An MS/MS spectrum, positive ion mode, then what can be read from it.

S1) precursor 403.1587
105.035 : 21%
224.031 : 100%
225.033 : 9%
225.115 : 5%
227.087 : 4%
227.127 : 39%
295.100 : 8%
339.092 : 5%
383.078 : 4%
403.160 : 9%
Tentative composition C16H28NaO10+. This ion alone may not settle the call. tR 95 s.

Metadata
Source: Homo sapiens
Acquired on: maXis
Study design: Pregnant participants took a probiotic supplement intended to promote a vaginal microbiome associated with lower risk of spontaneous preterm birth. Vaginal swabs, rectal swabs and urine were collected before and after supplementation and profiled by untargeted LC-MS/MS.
Sample metadata: method: C18 RP-UHPLC, positive, Bruker maXis Impact; clinical group: pregnant; material: urine; treatment: before probiotic supplement
Data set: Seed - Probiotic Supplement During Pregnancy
